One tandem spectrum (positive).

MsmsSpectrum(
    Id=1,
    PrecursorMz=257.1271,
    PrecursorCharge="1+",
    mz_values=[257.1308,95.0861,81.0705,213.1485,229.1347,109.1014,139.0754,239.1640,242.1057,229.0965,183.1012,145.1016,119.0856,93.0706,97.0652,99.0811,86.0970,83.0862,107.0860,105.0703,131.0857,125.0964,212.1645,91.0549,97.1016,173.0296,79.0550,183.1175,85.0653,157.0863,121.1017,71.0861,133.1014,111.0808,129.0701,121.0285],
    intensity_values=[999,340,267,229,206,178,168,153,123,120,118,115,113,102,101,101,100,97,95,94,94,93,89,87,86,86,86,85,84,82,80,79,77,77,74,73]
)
Precursor loses C2H4 to 229.0965. Fragments with one fitting formula: 145.1016 C11H13+, 119.0856 C9H11+, 109.1014 C8H13+, 95.0861 C7H11+, 81.0705 C6H9+. Formula: undetermined. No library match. tR 10.5 min.

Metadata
Study organism: Streptomyces
Mass spectrometer: Q Exactive
Study design: Streptomyces species, including clavulanic acid producers, were grown on solid media and extracted with methanol (M) or PBS. Extracts were compared by untargeted LC-MS/MS to link metabolites to biosynthetic gene clusters. Runs include overexpression and knockout strains versus wild type, several media, environmental samples, media controls and blanks.
Extract: methanol
Data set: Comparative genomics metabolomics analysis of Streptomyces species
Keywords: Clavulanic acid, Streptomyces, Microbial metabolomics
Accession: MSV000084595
